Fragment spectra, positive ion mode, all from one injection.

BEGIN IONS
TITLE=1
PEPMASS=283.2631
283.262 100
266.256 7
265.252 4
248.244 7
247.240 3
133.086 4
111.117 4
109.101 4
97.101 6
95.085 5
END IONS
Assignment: Likely formula C18H34O2 ([M+H]+, ion C18H35O2+). Eluted at 1696 s.
Annotated peaks: 95.085 C7H11+ (C11H24O2 lost); 97.101 C7H13+ (C11H22O2 lost); 109.101 C8H13+ (C10H22O2 lost); 111.117 C8H15+ (C10H20O2 lost); 247.240 C18H31+ (2 H2O lost); 265.252 C18H33O+ (H2O lost); 283.262 C18H35O2+ precursor

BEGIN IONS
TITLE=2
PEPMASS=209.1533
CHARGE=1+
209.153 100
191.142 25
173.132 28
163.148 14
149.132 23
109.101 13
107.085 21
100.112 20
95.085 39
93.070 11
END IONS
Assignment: Likely formula C13H20O2 ([M+H]+, ion C13H21O2+). Eluted at 1697 s.
Annotated peaks: 93.070 C7H9+ (C6H12O2 lost); 95.085 C7H11+ (C6H10O2 lost); 107.085 C8H11+ (C5H10O2 lost); 109.101 C8H13+ (C5H8O2 lost); 149.132 C11H17+ (C2H4O2 lost); 163.148 C12H19+ (CH2O2 lost); 173.132 C13H17+ (2 H2O lost); 191.142 C13H19O+ (H2O lost); 209.153 C13H21O2+ precursor

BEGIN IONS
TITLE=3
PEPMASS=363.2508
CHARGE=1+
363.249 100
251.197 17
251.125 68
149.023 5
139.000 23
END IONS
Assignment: Likely Bis(2-ethylhexyl), CCCCC(CC)COC(=O)C=CC(=O)OCC(CC)CCCC or a close isomer (C20H36O4, [M+Na]+). Eluted at 1701 s.
Annotated peaks: 139.000 C4H4NaO4+; 251.125 C12H20NaO4+ (C8H16 lost); 251.197 C14H28NaO2+ (C6H8O2 lost); 363.249 C20H36NaO4+ precursor
Structure candidates for C20H36O4 [M+Na]+, most likely first: Bis(2-ethylhexyl), CCCCC(CC)COC(=O)C=CC(=O)OCC(CC)CCCC (48%); 2-Butenedioic acid (2Z)-, dioctyl ester, CCCCCCCCOC(=O)C=CC(=O)OCCCCCCCC (7%); bis(6-methylheptyl) (Z)-but-2-enedioate, CC(C)CCCCCOC(=O)C=CC(=O)OCCCCCC(C)C (3%); none of these (42%)

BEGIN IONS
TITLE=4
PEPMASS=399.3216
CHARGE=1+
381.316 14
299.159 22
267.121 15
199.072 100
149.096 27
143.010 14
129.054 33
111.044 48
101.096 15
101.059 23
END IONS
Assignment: Unassigned. Eluted at 1703 s.

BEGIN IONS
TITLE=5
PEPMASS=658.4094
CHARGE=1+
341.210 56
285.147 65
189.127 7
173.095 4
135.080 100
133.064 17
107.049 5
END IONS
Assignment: Likely formula C41H52O6 ([M+NH4]+, ion C41H56NO6+). Eluted at 1704 s.
Annotated peaks: 107.049 C7H7O+; 133.064 C9H9O+; 135.080 C9H11O+; 189.127 C13H17O+; 285.147 C18H21O3+; 341.210 C22H29O3+
Structure candidates for C41H52O6 [M+NH4]+, most likely first: CC(C)(C)c1ccc(OCC(O)COc2ccc(C(C)(C)c3ccc(OCC(O)COc4ccc(C(C)(C)C)cc4)cc3)cc2)cc1 (in silico) (22%); none of these (78%)

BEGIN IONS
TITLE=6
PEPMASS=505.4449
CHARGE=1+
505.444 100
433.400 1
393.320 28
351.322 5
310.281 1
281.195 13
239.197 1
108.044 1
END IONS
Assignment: Ranked ion formulas (unconfirmed): C29H61O6+, score 0.57. If right, neutral C29H60O6, [M+H]+. Assuming C29H61O6+: fragment formulas: 393.320 C21H45O6+, 281.195 C13H29O6+. Eluted at 1708 s.

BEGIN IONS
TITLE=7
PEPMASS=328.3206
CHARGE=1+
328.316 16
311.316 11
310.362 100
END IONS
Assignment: Best ion formula, uncertain: C20H42NO2+. Some main peaks are unassigned, so the spectrum may be mixed. Eluted at 1712 s.

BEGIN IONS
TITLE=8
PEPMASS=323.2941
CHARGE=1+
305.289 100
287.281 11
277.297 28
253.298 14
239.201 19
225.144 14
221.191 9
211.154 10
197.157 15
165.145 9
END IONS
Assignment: Composition C21H39O2+; not identified further. This scan alone may not settle the call. Some main peaks are unassigned, so the spectrum may be mixed. Eluted at 1719 s.

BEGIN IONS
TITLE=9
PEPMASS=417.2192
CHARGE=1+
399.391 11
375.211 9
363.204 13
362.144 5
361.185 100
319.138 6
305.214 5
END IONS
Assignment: Ranked ion formulas (unconfirmed): C23H33N2O3S+, score 0.15. Eluted at 1736 s.

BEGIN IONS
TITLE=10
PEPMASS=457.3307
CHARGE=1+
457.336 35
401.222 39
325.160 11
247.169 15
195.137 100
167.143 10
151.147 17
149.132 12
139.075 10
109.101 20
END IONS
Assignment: Best ion formula, uncertain: C29H45O4+. This scan alone may not settle the call. Eluted at 1746 s.
Annotated peaks: 109.101 C8H13+; 139.075 C8H11O2+; 149.132 C11H17+; 151.147 C11H19+; 167.143 C11H19O+; 195.137 C12H19O2+; 247.169 C16H23O2+

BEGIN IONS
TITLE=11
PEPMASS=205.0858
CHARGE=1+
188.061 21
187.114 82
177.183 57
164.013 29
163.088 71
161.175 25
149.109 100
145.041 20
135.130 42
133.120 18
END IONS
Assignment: Composition C12H13O3+; not identified further. This scan alone may not settle the call. Some main peaks are unassigned, so the spectrum may be mixed. Eluted at 1757 s.

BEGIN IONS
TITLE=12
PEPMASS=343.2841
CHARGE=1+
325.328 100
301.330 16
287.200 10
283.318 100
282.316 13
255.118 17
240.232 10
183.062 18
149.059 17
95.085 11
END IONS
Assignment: By mass alone: 95.085 C7H11+. Eluted at 1766 s.

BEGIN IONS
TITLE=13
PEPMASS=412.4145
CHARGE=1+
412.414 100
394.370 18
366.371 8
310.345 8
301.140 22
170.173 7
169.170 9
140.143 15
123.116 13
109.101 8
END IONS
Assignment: Best ion formula, uncertain: C26H54NO2+. This scan alone may not settle the call. Eluted at 1786 s.

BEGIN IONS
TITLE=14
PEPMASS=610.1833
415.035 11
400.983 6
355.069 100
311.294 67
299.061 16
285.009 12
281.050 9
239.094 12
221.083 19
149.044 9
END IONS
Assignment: Reads as siloxane background ion. Eluted at 1795 s.

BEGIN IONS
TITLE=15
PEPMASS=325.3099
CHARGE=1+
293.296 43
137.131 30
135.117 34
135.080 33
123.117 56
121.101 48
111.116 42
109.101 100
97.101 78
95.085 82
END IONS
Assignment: Likely formula C21H40O2 ([M+H]+, ion C21H41O2+). Eluted at 1808 s.
Annotated peaks: 95.085 C7H11+; 97.101 C7H13+; 109.101 C8H13+; 111.116 C8H15+; 121.101 C9H13+; 123.117 C9H15+; 135.117 C10H15+ (C11H26O2 lost); 137.131 C10H17+ (C11H24O2 lost)

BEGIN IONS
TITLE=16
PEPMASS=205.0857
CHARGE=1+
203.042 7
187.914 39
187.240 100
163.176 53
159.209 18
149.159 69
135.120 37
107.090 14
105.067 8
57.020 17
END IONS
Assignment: Composition C12H13O3+; not identified further. This scan alone may not settle the call. Some main peaks are unassigned, so the spectrum may be mixed. Eluted at 1826 s.

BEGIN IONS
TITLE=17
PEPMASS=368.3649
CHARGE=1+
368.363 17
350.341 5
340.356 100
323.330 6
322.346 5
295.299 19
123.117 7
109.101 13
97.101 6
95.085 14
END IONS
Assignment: By mass alone: 123.117 C9H15+, 109.101 C8H13+, 97.101 C7H13+, 95.085 C7H11+. Eluted at 1826 s.

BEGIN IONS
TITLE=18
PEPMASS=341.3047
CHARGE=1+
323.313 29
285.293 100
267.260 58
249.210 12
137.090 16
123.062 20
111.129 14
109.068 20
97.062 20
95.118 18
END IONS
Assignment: Composition C21H41O3+; not identified further. This scan alone may not settle the call. Some main peaks are unassigned, so the spectrum may be mixed. Eluted at 1840 s.

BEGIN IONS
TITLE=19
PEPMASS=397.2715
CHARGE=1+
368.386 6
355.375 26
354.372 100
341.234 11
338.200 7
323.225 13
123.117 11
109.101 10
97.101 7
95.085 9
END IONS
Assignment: By mass alone: 123.117 C9H15+, 109.101 C8H13+, 97.101 C7H13+, 95.085 C7H11+. Eluted at 1857 s.

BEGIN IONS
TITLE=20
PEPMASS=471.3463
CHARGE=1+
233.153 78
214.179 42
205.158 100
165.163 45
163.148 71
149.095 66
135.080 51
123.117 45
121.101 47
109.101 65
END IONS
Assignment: Likely formula C30H46O4 ([M+H]+, ion C30H47O4+). Eluted at 1860 s.
Annotated peaks: 109.101 C8H13+; 121.101 C9H13+; 123.117 C9H15+; 135.080 C9H11O+; 149.095 C10H13O+; 163.148 C12H19+; 165.163 C12H21+; 205.158 C14H21O+; 233.153 C15H21O2+

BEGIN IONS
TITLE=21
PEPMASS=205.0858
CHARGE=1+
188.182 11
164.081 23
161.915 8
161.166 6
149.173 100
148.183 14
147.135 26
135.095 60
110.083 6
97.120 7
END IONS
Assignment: Composition C12H13O3+; not identified further. This scan alone may not settle the call. Some main peaks are unassigned, so the spectrum may be mixed. Eluted at 1895 s.

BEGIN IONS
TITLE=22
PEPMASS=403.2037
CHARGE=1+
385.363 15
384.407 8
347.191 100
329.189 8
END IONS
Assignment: Ranked ion formulas (unconfirmed): C22H31N2O3S+, score 0.15. Eluted at 1903 s.

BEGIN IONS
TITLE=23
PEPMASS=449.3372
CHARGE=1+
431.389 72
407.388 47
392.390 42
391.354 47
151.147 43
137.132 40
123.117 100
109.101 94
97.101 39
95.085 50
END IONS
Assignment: By mass alone: 151.147 C11H19+, 137.132 C10H17+, 123.117 C9H15+, 109.101 C8H13+, 97.101 C7H13+, 95.085 C7H11+. Eluted at 1915 s.

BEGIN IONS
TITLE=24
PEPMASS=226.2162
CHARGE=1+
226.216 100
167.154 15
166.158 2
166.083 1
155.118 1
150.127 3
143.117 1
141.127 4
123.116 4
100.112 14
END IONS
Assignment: Best ion formula, uncertain: C14H28NO+. This spectrum alone may not be enough to confirm it. Eluted at 1919 s.
Annotated peaks: 100.112 C6H14N+ (C8H14O lost); 123.116 C9H15+ (C5H13NO lost); 141.127 C9H17O+ (C5H11N lost); 166.158 C11H20N+ (C3H8O lost); 226.216 C14H28NO+ precursor

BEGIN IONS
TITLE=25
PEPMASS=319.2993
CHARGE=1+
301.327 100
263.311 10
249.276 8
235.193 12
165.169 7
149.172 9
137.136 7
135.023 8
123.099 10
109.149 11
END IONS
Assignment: Composition C22H39O+; not identified further. This scan alone may not settle the call. Some main peaks are unassigned, so the spectrum may be mixed. Eluted at 1927 s.

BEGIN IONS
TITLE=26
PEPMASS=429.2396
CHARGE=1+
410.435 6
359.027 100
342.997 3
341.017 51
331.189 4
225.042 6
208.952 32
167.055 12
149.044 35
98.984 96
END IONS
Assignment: Reads as siloxane background ion. Eluted at 1941 s.

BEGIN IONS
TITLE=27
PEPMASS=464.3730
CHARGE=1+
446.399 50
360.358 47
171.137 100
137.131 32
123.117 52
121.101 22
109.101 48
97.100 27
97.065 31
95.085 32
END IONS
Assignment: Best ion formula, uncertain: C28H50NO4+. Eluted at 1945 s.
Annotated peaks: 95.085 C7H11+; 97.065 C6H9O+; 97.100 C7H13+; 109.101 C8H13+; 121.101 C9H13+; 123.117 C9H15+; 137.131 C10H17+; 171.137 C10H19O2+

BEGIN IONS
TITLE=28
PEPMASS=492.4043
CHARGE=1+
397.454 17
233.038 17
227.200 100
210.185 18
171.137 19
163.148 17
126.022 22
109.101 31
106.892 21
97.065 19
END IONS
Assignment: Best ion formula, uncertain: C30H54NO4+. Eluted at 1950 s.
Annotated peaks: 97.065 C6H9O+; 109.101 C8H13+; 163.148 C12H19+; 171.137 C10H19O2+; 210.185 C13H24NO+; 227.200 C14H27O2+

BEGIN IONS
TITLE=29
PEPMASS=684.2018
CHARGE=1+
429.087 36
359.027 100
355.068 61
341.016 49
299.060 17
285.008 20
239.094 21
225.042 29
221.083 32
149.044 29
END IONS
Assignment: Reads as siloxane background ion. Eluted at 1951 s.

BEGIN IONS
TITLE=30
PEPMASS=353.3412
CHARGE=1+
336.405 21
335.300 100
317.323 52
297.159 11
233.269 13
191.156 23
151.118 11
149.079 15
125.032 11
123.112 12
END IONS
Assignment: Composition C23H45O2+; not identified further. This scan alone may not settle the call. Some main peaks are unassigned, so the spectrum may be mixed. Eluted at 1979 s.

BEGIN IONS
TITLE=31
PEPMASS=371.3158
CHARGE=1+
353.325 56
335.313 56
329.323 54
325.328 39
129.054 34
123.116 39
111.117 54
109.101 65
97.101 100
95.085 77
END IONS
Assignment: [M+H]+ of C22H42O4; best candidate, uncertain: Di(2-ethylhexyl) adipate, CCCCC(CC)COC(=O)CCCCC(=O)OCC(CC)CCCC. This scan alone may not settle the call. Eluted at 1993 s.
Annotated peaks: 95.085 C7H11+; 97.101 C7H13+; 109.101 C8H13+; 111.117 C8H15+; 123.116 C9H15+; 129.054 C6H9O3+
Structure candidates for C22H42O4 [M+H]+, most likely first: Di(2-ethylhexyl) adipate, CCCCC(CC)COC(=O)CCCCC(=O)OCC(CC)CCCC (62%); Dioctyl adipate, CCCCCCCCOC(=O)CCCCC(=O)OCCCCCCCC (9%); none of these (29%)

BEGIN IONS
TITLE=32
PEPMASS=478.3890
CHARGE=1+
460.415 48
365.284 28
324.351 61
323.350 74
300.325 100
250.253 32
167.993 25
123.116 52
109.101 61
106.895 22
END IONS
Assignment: Best ion formula, uncertain: C29H52NO4+. This scan alone may not settle the call. Eluted at 1994 s.

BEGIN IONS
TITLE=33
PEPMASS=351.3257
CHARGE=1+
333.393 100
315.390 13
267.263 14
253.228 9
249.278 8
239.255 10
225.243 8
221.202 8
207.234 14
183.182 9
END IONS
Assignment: Composition C23H43O2+; not identified further. This scan alone may not settle the call. Some main peaks are unassigned, so the spectrum may be mixed. Eluted at 2012 s.

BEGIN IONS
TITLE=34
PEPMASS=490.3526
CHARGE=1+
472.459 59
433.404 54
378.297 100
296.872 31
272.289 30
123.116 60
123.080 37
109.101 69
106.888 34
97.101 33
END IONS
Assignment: Best ion formula, uncertain: C29H48NO5+. Eluted at 2017 s.
Annotated peaks: 97.101 C7H13+; 109.101 C8H13+; 123.080 C8H11O+; 123.116 C9H15+; 378.297 C23H40NO3+ (C6H8O2 lost)

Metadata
Source: Homo sapiens
MS platform: LTQ Orbitrap Velos
Study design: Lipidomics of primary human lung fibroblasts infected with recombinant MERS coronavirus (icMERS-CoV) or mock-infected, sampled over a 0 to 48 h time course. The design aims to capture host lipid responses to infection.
Run details: time: 12 h; method: lipidomics LC-MS/MS, HSST3 column, positive mode; material: primary lung fibroblasts; treatment: icMERS-CoV infection
Title: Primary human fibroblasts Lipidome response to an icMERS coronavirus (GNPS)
